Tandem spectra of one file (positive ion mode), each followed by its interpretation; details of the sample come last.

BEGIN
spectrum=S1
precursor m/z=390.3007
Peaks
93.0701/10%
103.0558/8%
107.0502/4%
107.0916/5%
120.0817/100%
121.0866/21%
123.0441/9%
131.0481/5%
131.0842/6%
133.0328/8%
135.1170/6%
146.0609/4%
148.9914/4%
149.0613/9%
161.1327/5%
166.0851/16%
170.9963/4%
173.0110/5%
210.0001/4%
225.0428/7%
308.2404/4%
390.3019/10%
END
Fragments: 166.0851 C9H12NO2+, 149.0613 C9H9O2+, 123.0441 C7H7O2+, 120.0817 C8H10N+, 103.0558 C8H7+, 93.0701 C7H9+. Likely Phe-C15:0, CCCCCCCCCCCCCCC(=O)NC(Cc1ccccc1)C(=O)O or a close isomer (C24H39NO3, [M+H]+). (p = 0.78). Eluted at 7.8 min.
Structure candidates for C24H39NO3 [M+H]+, most likely first: Phe-C15:0, CCCCCCCCCCCCCCC(=O)NC(Cc1ccccc1)C(=O)O 0.78; other 0.22

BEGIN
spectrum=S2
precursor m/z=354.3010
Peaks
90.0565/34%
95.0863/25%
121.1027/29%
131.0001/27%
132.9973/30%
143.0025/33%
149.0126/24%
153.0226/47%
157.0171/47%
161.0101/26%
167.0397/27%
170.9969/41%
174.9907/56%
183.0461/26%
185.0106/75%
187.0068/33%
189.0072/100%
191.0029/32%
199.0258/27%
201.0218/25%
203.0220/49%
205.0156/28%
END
Tentative composition C21H40NO3+. This scan alone may not settle the call. Some main peaks are unassigned, so the spectrum may be mixed. Eluted at 7.7 min.

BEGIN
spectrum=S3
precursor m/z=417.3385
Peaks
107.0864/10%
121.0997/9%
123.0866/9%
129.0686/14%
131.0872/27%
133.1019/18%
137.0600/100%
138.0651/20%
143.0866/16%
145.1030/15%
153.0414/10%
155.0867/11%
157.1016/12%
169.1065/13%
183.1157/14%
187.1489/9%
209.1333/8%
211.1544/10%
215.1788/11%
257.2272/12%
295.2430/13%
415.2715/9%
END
Main product ions: 183.1157 C14H15+, 145.1030 C11H13+, 143.0866 C11H11+, 137.0600 C8H9O2+, 133.1019 C10H13+, 131.0872 C10H11+. Tentative composition C27H45O3+. (p = 0.84). Eluted at 7.4 min.
Structure candidates for C27H44O3 [M+H]+, most likely first: Tacalcitol, C=C1C(=CC=C2CCCC3(C)C2CCC3C(C)CCC(O)C(C)C)CC(O)CC1O 0.47; 1alpha,25-Dihydroxy-previtamin D3, CC1=C(C=CC2=CCCC3(C)C2CCC3C(C)CCCC(C)(C)O)CC(O)CC1O 0.04; other 0.49

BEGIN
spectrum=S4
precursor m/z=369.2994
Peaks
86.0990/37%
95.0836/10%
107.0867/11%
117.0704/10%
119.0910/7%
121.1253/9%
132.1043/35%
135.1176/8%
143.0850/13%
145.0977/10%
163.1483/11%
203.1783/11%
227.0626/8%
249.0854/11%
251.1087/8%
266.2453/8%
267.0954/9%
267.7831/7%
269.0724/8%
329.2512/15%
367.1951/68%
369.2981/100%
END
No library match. Formula: undetermined. Fragments with one fitting formula: 135.1176 C10H15+, 117.0704 C9H9+, 107.0867 C8H11+. Eluted at 7.8 min.

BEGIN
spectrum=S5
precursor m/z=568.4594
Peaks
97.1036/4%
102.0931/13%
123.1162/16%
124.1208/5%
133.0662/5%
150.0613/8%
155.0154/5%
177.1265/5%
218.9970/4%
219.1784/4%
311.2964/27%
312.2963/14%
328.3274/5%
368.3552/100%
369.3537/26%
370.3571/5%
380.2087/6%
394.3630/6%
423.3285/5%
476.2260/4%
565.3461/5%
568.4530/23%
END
Ion C33H62NO6+, likely [M+H]+ of C33H61NO6; structure open. This scan alone may not settle the call. (p = 0.78). Eluted at 7.7 min.
Structure candidates for C33H61NO6 [M+H]+, most likely first: CCCCCCCCCCCCCCCCCC(=O)OCCN1C(C)(C)CC(OC(=O)CCC(=O)O)CC1(C)C (in silico) 0.16; other 0.84

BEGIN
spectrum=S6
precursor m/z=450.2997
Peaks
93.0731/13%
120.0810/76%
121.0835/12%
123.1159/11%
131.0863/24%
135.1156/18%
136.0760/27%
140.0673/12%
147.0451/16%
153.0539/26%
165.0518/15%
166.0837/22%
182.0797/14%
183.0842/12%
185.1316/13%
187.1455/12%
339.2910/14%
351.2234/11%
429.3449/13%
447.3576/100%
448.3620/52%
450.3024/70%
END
Tentative composition C29H40NO3+. This scan alone may not settle the call. Eluted at 7.7 min.

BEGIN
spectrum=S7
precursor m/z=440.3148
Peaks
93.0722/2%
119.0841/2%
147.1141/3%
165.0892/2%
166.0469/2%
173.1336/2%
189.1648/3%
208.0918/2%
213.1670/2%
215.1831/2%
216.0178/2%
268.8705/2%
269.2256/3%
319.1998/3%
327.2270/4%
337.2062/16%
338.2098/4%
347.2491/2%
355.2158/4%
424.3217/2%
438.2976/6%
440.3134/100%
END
Tentative composition C26H43NNaO3+. This ion alone may not settle the call. Eluted at 7.9 min.

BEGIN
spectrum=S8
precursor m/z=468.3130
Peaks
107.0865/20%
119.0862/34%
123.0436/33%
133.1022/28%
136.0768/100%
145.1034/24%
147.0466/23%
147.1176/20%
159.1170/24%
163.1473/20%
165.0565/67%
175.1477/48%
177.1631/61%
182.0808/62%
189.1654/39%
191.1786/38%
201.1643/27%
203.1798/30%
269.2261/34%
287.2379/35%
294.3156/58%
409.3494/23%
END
Fragment formulas: 165.0565 C9H9O3+, 136.0768 C8H10NO+. Tentatively the lipid FA 20:4 amide of tyrosine (C29H41NO4, [M+H]+). (p = 0.60). Eluted at 7.3 min.

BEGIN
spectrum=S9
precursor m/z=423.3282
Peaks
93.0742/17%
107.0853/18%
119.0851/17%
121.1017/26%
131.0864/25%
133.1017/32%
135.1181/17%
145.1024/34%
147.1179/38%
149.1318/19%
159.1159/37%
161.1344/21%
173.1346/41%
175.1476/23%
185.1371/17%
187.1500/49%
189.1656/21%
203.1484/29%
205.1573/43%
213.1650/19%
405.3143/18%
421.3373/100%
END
Assigned ions: 205.1573 C14H21O+, 187.1500 C14H19+, 173.1346 C13H17+. Tentative composition C29H43O2+. (p = 0.84). Eluted at 7.4 min.

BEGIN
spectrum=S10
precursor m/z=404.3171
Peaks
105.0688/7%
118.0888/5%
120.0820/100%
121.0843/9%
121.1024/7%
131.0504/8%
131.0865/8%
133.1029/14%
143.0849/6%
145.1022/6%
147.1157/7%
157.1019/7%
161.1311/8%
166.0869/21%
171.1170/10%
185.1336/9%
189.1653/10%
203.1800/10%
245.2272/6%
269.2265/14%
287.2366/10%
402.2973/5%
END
Assigned ions: 269.2265 C20H29+, 166.0869 C9H12NO2+, 120.0820 C8H10N+. Tentatively Phe-C16:0, CCCCCCCCCCCCCCCC(=O)NC(Cc1ccccc1)C(=O)O or a related isomer (C25H41NO3, [M+H]+). (p = 0.50). Eluted at 7.8 min.
Structure candidates for C25H41NO3 [M+H]+, most likely first: Phe-C16:0, CCCCCCCCCCCCCCCC(=O)NC(Cc1ccccc1)C(=O)O 0.50; other 0.50

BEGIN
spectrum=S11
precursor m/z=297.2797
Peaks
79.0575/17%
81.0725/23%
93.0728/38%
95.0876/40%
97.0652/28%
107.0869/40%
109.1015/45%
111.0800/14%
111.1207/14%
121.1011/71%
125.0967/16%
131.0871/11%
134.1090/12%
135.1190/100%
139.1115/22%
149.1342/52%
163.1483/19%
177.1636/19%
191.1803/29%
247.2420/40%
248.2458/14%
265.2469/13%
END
Assigned ions: 247.2420 C18H31+, 149.1342 C11H17+, 121.1011 C9H13+, 109.1015 C8H13+, 107.0869 C8H11+, 97.0652 C6H9O+. Composition C19H37O2+; not identified further. (p = 1.00). Eluted at 8.0 min.

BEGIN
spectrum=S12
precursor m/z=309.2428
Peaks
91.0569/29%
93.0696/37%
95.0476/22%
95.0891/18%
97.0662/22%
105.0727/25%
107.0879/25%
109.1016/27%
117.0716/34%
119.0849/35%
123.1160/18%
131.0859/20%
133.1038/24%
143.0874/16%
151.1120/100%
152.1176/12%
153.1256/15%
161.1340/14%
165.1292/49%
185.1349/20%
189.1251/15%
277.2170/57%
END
Main product ions: 277.2170 C18H29O2+, 165.1292 C11H17O+, 151.1120 C10H15O+, 93.0696 C7H9+. Ion C19H33O3+, likely [M+H]+ of C19H32O3; structure open. Likely class: Fatty Acyls. (p = 0.83). Eluted at 7.6 min.

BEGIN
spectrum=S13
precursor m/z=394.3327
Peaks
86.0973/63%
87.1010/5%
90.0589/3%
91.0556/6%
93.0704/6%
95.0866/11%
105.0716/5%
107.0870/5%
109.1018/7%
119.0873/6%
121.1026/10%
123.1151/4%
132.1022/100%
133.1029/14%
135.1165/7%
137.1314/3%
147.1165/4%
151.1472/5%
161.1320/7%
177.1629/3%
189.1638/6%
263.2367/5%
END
Tentatively the lipid FA 18:2 amide of leucine (C24H43NO3, [M+H]+). (p = 0.61). Eluted at 7.9 min.

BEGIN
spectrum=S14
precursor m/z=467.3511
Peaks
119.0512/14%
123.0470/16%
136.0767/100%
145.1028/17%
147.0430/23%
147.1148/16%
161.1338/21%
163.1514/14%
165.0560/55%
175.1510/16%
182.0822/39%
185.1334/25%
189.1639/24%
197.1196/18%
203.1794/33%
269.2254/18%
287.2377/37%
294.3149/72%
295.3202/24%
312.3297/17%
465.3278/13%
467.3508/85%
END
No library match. Formula: undetermined. Fragments with one fitting formula: 161.1338 C12H17+. Eluted at 7.3 min.

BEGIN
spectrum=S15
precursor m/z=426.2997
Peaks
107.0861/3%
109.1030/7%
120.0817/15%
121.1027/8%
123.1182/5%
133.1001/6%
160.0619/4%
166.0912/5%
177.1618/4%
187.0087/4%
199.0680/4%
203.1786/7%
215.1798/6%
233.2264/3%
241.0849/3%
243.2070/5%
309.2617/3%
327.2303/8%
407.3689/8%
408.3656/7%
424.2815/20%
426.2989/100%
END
Composition C27H40NO3+; not identified further. This scan alone may not settle the call. Eluted at 7.7 min.

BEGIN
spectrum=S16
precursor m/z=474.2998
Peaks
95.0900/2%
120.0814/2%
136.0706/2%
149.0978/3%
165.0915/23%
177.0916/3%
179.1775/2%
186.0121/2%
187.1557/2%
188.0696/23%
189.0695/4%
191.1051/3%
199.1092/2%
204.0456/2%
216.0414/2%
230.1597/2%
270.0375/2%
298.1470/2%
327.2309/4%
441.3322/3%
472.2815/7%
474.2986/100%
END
Tentatively the lipid FA 20:4 amide of phenylalanine (C29H41NO3, [M+Na]+). This ion alone may not settle the call. (p = 0.52). Eluted at 7.9 min.

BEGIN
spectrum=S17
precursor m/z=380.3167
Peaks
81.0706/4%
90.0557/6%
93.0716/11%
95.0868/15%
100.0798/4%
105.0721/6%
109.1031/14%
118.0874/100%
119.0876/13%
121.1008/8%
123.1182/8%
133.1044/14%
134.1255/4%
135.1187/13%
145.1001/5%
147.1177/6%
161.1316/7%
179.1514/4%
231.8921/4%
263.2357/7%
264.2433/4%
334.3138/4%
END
Peaks explained: 135.1187 C10H15+, 123.1182 C9H15+, 121.1008 C9H13+, 118.0874 C5H12NO2+, 95.0868 C7H11+, 93.0716 C7H9+. Tentatively the lipid FA 18:2 amide of norvaline (C23H41NO3, [M+H]+). (p = 0.54). Eluted at 7.7 min.

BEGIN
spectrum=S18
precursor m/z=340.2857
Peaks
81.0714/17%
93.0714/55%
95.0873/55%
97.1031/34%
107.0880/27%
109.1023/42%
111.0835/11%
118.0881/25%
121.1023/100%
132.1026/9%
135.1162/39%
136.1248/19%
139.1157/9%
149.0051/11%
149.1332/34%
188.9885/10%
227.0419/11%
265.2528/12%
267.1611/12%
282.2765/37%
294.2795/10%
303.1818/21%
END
Assigned ions: 121.1023 C9H13+, 95.0873 C7H11+. Ion C20H38NO3+, likely [M+H]+ of C20H37NO3; structure open. (p = 0.73). Eluted at 7.6 min.

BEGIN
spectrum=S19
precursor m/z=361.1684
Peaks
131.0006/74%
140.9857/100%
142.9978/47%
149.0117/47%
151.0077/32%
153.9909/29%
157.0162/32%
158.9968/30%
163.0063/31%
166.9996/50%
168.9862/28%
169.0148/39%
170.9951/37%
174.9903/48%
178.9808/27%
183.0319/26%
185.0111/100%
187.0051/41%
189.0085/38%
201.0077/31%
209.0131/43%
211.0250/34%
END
Reads as metal adduct ion. (p = 0.82). Eluted at 7.9 min.

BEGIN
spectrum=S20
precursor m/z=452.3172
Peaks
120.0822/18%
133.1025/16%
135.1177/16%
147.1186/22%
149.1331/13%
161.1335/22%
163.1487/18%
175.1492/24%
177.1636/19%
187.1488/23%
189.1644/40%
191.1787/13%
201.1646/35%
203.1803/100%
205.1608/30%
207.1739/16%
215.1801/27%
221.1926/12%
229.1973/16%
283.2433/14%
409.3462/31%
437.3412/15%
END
Tentatively the lipid FA 20:4 amide of phenylalanine (C29H41NO3, [M+H]+). This scan alone may not settle the call. (p = 0.51). Eluted at 8.0 min.

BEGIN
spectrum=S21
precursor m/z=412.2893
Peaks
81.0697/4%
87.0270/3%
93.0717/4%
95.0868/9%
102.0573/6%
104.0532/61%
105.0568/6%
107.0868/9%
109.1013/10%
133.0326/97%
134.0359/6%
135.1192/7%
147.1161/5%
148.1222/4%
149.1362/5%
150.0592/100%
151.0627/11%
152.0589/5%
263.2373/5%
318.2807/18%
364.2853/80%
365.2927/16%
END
Fragments: 150.0592 C5H12NO2S+, 133.0326 C5H9O2S+. Tentatively the lipid FA 18:2 amide of methionine (C23H41NO3S, [M+H]+). (p = 0.60). Eluted at 7.6 min.

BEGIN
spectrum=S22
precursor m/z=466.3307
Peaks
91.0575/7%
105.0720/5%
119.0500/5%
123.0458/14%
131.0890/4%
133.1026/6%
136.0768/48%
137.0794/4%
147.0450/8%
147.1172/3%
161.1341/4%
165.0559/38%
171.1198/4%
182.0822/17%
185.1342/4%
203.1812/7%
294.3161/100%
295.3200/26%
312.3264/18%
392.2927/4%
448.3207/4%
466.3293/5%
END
Fragments: 312.3264 C20H42NO+, 294.3161 C20H40N+, 165.0559 C9H9O3+, 136.0768 C8H10NO+. Tentative composition C23H49NO6P+. (p = 0.82). Eluted at 7.2 min.

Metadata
Species: Mus musculus
MS platform: impact
Extract: methanol-water (1:1)
Health: healthy
Method: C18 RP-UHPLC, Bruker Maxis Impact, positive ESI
Material: caecum tissue
Project: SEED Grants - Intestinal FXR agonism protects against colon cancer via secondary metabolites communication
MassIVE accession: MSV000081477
